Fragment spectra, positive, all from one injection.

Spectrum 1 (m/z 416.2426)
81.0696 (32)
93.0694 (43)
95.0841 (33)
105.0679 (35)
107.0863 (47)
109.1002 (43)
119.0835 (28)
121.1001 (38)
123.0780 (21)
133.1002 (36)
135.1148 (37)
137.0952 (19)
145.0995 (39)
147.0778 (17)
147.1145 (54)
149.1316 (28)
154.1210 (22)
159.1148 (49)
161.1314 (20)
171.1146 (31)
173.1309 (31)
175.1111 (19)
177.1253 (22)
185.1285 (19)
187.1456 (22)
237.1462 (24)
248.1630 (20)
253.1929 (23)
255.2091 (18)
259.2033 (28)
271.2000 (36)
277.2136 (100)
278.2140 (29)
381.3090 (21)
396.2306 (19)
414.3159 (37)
Ion formula probably C24H34NO5+. Observed at 273 s.

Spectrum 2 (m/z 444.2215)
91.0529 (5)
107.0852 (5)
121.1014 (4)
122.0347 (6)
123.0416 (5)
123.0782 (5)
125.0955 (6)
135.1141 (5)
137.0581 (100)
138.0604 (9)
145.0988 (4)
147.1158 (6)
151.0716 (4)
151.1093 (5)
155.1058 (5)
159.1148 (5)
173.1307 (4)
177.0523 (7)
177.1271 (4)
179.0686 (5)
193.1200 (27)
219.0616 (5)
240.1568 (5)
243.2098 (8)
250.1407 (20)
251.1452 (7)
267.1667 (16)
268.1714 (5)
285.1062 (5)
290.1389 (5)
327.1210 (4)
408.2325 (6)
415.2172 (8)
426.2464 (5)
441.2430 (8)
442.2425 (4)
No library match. Formula: undetermined. Low-mass fragments fit 147.1158 C11H15+, 107.0852 C8H11+. Observed at 276 s.

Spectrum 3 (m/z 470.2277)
95.0841 (7)
107.0851 (7) = C8H11+
130.0493 (19) = C5H8NO3+
130.0859 (8) = C6H12NO2+
139.1112 (6) = C9H15O+
147.1131 (9) = C6H15N2O2+
162.0206 (34)
204.1721 (8)
209.0770 (6) = C6H13N2O6+
228.0468 (7) = C13H10NOS+
234.1292 (27) = C14H20NS+
236.1445 (100) = C14H22NS+
237.1486 (23)
238.1403 (6)
251.1535 (10) = C17H19N2+
265.1881 (9)
283.1094 (15) = C13H19N2O3S+ (C9H17NO3 lost)
288.1375 (9)
293.1618 (7)
297.1610 (14) = C15H25N2O2S+ (C7H11NO4 lost)
299.1771 (51) = C15H27N2O2S+ (C7H9NO4 lost)
300.1754 (8) = C19H26NS+ (C3H10N2O6 lost)
307.1978 (8)
309.2151 (11) = C17H29N2O3+ (C5H7NO3S lost)
323.1747 (7) = C20H23N2O2+ (C2H13NO4S lost)
339.1713 (74) = C17H27N2O3S+ (C5H9NO3 lost)
340.1726 (16)
341.1866 (75) = C17H29N2O3S+ (C5H7NO3 lost)
342.1894 (13)
355.2590 (8) = C19H35N2O4+ (C3HNO2S lost)
365.1858 (23)
366.1872 (7)
392.1936 (9)
393.1802 (8)
410.2092 (8) = C20H32N3O4S+ (C2H4O2 lost)
470.2234 (10)
Ion formula probably C22H36N3O6S+. Estimated probability 0.54. Observed at 281 s.

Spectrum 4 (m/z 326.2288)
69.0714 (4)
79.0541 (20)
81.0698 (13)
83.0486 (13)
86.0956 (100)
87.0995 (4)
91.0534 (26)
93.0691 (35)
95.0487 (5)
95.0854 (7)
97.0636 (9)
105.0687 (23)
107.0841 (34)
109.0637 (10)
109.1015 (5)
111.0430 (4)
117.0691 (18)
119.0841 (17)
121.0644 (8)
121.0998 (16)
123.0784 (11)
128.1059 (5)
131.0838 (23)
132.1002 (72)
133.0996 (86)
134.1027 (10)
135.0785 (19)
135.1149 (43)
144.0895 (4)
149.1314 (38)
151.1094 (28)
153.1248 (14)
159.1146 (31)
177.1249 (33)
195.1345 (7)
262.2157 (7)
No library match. Formula: undetermined. Low-mass fragments fit 117.0691 C9H9+, 105.0687 C8H9+, 95.0854 C7H11+, 93.0691 C7H9+, 91.0534 C7H7+, 86.0956 C5H12N+, 81.0698 C6H9+, 79.0541 C6H7+. Observed at 292 s.

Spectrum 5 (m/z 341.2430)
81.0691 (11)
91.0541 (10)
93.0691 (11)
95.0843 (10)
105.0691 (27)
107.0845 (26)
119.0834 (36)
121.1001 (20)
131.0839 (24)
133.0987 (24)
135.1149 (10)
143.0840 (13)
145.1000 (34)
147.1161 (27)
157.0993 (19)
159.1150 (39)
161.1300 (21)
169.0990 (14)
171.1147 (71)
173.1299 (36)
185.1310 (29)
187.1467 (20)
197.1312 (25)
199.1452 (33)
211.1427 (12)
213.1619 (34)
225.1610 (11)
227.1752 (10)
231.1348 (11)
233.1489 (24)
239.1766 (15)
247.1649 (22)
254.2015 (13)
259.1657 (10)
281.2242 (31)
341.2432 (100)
Ion formula probably C18H33N2O4+. The call may need more than this one scan. Observed at 298 s.

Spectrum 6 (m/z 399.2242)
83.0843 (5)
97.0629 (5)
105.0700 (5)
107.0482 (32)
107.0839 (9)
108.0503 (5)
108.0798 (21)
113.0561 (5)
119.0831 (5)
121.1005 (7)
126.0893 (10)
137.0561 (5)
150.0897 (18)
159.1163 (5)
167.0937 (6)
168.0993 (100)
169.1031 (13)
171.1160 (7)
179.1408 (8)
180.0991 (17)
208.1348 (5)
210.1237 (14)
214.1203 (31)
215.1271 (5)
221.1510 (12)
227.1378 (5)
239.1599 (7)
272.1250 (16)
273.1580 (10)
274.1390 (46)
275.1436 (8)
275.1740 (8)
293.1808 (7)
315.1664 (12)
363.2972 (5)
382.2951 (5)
Ion formula probably C23H31N2O4+. A better scan would help confirm this. Much of the strong signal is not assigned to this ion. Observed at 298 s.

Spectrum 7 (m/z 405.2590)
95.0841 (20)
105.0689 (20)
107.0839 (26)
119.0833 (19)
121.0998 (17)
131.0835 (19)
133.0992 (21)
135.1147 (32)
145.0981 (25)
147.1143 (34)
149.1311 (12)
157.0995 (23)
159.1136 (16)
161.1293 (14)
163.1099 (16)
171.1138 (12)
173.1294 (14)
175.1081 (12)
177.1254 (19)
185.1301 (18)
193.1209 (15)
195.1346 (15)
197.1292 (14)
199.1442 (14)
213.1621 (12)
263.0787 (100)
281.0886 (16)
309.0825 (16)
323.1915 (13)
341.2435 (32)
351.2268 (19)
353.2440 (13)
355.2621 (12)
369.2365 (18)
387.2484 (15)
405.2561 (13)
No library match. Formula: undetermined. Losses from the precursor: H2O to 387.2484, 2 H2O to 369.2365, 3 H2O to 351.2268, CH2O2 + H2O to 341.2435. Low-mass fragments fit 149.1311 C11H17+, 105.0689 C8H9+. Observed at 313 s.

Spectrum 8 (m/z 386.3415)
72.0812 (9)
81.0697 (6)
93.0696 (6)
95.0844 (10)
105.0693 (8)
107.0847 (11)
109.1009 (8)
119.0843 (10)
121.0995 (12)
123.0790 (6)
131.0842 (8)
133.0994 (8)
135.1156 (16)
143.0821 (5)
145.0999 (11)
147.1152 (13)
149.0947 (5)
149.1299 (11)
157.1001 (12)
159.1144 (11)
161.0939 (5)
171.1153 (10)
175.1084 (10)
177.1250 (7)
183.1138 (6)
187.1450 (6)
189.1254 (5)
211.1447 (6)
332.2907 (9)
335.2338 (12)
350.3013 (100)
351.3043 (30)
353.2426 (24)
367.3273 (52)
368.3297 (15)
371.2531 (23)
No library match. Formula: undetermined. Low-mass fragments fit 157.1001 C12H13+, 145.0999 C11H13+, 135.1156 C10H15+, 131.0842 C10H11+, 119.0843 C9H11+, 109.1009 C8H13+, 107.0847 C8H11+, 105.0693 C8H9+, 95.0844 C7H11+, 93.0696 C7H9+, 81.0697 C6H9+, 72.0812 C4H10N+. Observed at 315 s.

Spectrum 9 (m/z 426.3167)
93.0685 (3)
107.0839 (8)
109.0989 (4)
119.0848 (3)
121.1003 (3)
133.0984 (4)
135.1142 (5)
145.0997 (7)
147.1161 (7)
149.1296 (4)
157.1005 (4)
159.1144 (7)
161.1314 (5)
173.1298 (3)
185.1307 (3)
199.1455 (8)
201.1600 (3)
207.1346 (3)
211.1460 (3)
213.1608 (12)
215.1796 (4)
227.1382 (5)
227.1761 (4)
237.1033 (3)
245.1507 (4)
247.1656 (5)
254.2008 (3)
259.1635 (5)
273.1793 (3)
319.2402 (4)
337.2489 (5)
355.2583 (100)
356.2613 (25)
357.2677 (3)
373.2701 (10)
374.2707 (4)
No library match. Formula: undetermined. Low-mass fragments fit 161.1314 C12H17+, 147.1161 C11H15+. Observed at 320 s.

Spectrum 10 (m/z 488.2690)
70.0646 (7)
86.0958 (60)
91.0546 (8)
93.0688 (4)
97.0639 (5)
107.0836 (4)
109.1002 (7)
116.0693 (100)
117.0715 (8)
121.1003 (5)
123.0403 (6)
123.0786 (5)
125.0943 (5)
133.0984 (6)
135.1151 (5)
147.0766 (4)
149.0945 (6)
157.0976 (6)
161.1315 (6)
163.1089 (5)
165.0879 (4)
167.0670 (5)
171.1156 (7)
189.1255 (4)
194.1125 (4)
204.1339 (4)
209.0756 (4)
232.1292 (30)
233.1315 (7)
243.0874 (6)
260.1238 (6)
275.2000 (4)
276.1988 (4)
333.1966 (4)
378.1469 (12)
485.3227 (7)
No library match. Formula: undetermined. Low-mass fragments fit 171.1156 C13H15+, 161.1315 C12H17+, 121.1003 C9H13+, 116.0693 C5H10NO2+, 109.1002 C8H13+, 91.0546 C7H7+, 86.0958 C5H12N+, 70.0646 C4H8N+. Observed at 333 s.

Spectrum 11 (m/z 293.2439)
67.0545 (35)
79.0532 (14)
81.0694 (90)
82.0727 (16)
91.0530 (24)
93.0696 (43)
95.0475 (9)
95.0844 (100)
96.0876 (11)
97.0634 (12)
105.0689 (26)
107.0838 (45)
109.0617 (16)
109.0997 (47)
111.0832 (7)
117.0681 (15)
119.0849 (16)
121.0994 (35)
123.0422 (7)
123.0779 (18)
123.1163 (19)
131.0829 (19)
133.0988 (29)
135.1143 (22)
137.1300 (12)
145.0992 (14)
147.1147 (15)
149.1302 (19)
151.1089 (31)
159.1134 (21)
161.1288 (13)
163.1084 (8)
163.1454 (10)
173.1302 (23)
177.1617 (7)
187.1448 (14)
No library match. Formula: undetermined. Low-mass fragments fit 93.0696 C7H9+, 91.0530 C7H7+, 81.0694 C6H9+, 79.0532 C6H7+, 67.0545 C5H7+. Observed at 343 s.

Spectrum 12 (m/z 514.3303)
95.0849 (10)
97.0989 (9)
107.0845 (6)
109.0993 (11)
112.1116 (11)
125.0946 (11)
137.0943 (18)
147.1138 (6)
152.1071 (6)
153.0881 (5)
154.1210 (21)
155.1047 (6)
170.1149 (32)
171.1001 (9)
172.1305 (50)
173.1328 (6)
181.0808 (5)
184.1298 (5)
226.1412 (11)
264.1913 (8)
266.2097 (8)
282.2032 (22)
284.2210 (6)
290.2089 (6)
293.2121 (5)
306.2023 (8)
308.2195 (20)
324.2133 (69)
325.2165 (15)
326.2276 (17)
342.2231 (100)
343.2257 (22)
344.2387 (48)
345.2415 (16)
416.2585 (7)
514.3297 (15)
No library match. Formula: undetermined. Low-mass fragments fit 152.1071 C9H14NO+, 112.1116 C7H14N+, 107.0845 C8H11+, 95.0849 C7H11+. Observed at 348 s.

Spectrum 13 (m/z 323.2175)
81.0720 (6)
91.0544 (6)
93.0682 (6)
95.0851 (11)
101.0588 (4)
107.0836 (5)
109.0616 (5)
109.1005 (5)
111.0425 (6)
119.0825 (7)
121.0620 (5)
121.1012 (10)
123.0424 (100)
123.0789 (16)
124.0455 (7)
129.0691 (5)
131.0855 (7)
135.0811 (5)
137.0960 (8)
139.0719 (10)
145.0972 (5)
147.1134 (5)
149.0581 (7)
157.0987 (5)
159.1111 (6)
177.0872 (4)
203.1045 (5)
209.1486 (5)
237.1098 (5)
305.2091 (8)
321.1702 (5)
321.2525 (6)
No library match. Formula: undetermined. Low-mass fragments fit 121.1012 C9H13+, 109.1005 C8H13+, 95.0851 C7H11+, 91.0544 C7H7+. Observed at 361 s.

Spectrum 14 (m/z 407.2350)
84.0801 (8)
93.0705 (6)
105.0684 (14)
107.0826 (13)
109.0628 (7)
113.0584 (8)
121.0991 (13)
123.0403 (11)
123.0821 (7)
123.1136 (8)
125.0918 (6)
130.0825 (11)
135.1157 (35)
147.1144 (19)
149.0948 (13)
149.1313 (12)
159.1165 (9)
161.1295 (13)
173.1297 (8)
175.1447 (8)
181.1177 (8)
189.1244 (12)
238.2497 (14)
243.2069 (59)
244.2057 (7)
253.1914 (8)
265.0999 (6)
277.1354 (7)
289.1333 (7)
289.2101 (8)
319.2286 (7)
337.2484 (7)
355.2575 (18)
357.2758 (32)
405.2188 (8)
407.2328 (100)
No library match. Formula: undetermined. Low-mass fragments fit 159.1165 C12H15+, 149.1313 C11H17+, 135.1157 C10H15+, 93.0705 C7H9+, 84.0801 C5H10N+. Observed at 366 s.

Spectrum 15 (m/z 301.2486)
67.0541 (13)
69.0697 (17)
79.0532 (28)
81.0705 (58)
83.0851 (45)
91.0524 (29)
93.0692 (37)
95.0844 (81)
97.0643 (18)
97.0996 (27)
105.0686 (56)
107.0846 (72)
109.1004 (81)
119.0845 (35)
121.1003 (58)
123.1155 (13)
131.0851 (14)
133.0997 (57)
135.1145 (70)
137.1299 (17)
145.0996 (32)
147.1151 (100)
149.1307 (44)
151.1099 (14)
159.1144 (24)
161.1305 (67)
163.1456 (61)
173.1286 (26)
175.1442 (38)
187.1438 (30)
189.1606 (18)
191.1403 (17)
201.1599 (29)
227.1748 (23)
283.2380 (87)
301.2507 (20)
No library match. Formula: undetermined. Losses from the precursor: H2O to 283.2380. Low-mass fragments fit 123.1155 C9H15+, 121.1003 C9H13+, 109.1004 C8H13+, 107.0846 C8H11+, 95.0844 C7H11+, 93.0692 C7H9+, 83.0851 C6H11+, 81.0705 C6H9+, 79.0532 C6H7+, 69.0697 C5H9+, 67.0541 C5H7+. Observed at 404 s.

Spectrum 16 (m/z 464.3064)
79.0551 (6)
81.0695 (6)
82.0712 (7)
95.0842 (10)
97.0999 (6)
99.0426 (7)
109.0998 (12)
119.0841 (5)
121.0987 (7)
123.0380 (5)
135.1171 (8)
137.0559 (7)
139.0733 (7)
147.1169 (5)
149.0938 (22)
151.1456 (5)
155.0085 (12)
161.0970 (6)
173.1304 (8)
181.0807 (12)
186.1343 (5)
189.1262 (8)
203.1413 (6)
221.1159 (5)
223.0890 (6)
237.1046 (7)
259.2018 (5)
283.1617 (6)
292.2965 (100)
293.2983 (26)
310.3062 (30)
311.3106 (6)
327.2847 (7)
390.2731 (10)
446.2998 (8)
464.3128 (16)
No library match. Formula: undetermined. Low-mass fragments fit 147.1169 C11H15+, 135.1171 C10H15+, 97.0999 C7H13+, 95.0842 C7H11+, 81.0695 C6H9+. Observed at 410 s.

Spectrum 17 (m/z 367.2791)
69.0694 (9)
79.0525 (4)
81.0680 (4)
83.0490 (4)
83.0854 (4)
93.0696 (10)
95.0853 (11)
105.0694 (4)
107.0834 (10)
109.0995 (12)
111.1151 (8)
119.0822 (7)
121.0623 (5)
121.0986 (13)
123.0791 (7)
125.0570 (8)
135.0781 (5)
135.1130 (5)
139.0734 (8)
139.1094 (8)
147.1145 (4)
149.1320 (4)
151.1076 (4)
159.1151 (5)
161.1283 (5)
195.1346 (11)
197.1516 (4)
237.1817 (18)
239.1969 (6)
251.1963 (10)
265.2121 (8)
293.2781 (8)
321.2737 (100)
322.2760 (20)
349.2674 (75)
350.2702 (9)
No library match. Ranked ion formulas (unconfirmed): C17H39N2O6+ (score 0.41, explains 48%). Losses from the precursor: H2O to 349.2674, CH2O2 to 321.2737. Low-mass fragments fit 95.0853 C7H11+, 93.0696 C7H9+, 69.0694 C5H9+. Observed at 419 s.

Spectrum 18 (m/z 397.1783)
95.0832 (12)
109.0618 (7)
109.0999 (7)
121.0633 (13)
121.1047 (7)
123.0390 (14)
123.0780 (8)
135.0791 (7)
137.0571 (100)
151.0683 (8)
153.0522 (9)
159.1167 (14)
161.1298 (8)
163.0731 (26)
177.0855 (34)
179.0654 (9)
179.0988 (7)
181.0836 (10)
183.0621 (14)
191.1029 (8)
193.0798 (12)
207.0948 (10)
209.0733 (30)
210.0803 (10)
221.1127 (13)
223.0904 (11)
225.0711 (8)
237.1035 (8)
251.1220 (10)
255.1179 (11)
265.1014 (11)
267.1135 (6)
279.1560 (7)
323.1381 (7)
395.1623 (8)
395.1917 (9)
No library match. Formula: undetermined. Low-mass fragments fit 159.1167 C12H15+, 109.0999 C8H13+. Observed at 498 s.

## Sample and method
Species: Mus musculus
MS platform: maXis
Preparation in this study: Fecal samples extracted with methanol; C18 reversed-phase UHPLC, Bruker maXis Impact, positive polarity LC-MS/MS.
This injection: material: feces; method: C18 RP-UHPLC, positive mode, maXis Impact; extract: methanol
Study: SEED Mouse Fecal
Accession: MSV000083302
